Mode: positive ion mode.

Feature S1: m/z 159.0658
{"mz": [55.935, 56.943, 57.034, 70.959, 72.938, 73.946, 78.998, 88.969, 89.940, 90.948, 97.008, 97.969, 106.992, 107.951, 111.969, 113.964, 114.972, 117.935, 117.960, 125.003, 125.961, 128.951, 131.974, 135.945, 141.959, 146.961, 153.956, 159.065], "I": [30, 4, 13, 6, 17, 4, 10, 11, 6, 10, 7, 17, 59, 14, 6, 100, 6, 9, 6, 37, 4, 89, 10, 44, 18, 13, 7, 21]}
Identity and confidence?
Ion formula probably C7H11O4+. This scan alone may not settle the call. Some main peaks are unassigned, so the spectrum may be mixed. Observed at 0.7 min.

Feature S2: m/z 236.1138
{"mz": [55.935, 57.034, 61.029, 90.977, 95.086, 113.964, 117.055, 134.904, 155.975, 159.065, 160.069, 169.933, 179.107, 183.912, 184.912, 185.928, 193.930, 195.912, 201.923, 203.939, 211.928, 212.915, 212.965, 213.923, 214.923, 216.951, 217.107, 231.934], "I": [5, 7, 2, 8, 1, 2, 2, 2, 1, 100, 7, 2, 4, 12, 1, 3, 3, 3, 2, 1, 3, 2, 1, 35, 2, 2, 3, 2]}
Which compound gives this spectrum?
Tentatively triacetin, CC(=O)OCC(COC(C)=O)OC(C)=O or a related isomer (C9H14O6, [M+NH4]+). Observed at 0.7 min.
Assigned peaks: 57.034 C3H5O+ | 159.065 C7H11O4+
Structure candidates for C9H14O6 [M+NH4]+, most likely first: triacetin, CC(=O)OCC(COC(C)=O)OC(C)=O, p=0.47 | something else, p=0.53

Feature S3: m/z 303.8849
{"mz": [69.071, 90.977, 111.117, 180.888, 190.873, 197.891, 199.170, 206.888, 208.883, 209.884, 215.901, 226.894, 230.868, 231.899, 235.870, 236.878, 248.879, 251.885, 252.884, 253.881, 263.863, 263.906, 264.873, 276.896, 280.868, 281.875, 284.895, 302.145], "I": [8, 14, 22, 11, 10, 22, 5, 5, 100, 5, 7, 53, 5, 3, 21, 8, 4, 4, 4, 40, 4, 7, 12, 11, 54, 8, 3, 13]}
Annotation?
Reads as inorganic or metal-containing ion. Observed at 0.7 min.

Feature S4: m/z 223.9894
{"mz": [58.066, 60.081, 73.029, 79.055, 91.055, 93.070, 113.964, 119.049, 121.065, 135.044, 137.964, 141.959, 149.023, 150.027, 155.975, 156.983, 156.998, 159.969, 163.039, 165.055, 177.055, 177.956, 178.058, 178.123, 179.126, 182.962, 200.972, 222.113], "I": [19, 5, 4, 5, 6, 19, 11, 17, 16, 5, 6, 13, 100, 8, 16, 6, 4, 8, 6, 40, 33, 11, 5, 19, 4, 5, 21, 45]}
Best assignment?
Reads as inorganic or metal-containing ion. This scan alone may not settle the call. Observed at 0.7 min.

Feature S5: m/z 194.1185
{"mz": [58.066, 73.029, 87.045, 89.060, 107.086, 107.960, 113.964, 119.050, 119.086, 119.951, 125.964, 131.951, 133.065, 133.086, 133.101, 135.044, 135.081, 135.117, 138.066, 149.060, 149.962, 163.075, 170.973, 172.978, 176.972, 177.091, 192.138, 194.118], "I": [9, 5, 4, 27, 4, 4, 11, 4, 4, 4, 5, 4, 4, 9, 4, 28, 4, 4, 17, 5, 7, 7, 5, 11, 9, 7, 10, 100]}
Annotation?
Ion C11H16NO2+, likely [M+H]+ of C11H15NO2; structure open. Observed at 0.7 min.
Assigned peaks: 58.066 C3H8N+ | 73.029 C3H5O2+ | 87.045 C4H7O2+ | 107.086 C8H11+ | 119.050 C8H7O+ | 119.086 C9H11+ | 133.065 C9H9O+ | 133.101 C10H13+ | 135.044 C8H7O2+ | 135.081 C9H11O+ | 135.117 C10H15+ | 149.060 C9H9O2+ | 163.075 C10H11O2+ | 177.091 C11H13O2+ | 194.118 precursor
Structure candidates for C11H15NO2 [M+H]+, most likely first: 1,3-Benzodioxolylbutanamine, CCC(N)Cc1ccc2c(c1)OCO2, p=0.07 | 4-(1,3-benzodioxol-5-yl)butan-1-amine, NCCCCc1ccc2c(c1)OCO2, p=0.05 | CNC(C)Cc1cccc(C(=O)O)c1 (in silico), p=0.04 | something else, p=0.84

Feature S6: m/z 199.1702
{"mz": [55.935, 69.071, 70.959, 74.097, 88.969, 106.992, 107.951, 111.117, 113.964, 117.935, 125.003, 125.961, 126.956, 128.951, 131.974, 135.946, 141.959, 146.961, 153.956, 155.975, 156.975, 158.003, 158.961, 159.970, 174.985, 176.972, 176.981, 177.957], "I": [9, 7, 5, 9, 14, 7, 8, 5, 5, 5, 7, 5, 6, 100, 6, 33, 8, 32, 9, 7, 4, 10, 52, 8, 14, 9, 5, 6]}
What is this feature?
Ion C12H23O2+, likely [M+H]+ of C12H22O2; structure open. Some main peaks are unassigned, so the spectrum may be mixed. Observed at 0.7 min.

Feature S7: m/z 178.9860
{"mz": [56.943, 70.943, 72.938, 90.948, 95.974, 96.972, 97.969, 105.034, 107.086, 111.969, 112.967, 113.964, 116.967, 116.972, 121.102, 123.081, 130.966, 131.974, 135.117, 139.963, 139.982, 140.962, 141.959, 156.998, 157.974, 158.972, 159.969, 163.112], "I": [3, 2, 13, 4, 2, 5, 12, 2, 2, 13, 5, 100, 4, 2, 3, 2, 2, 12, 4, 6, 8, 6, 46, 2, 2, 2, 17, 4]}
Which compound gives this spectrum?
Reads as inorganic or metal-containing ion. Observed at 0.7 min.

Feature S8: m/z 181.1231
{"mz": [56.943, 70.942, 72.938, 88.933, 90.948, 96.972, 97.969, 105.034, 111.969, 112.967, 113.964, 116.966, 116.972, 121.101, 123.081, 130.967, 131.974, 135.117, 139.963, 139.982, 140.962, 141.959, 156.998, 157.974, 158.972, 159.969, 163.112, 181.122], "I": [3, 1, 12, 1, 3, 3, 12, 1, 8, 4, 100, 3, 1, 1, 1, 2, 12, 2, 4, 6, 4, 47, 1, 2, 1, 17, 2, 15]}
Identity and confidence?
Ion formula probably C11H17O2+. The call may need more than this one scan. Some main peaks are unassigned, so the spectrum may be mixed. Observed at 0.7 min.

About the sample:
Listed for the study as a whole: Synechococcus, environmental samples
Instrument: Q Exactive HF-X
Preparation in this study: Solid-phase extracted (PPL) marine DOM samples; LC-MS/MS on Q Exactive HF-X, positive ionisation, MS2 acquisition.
Run details: method: positive mode, MS2, Q Exactive HF-X
Dataset: DOM Interlab-LCMS 2021 - lab 18
Tags: DOM, Interlab LCMS
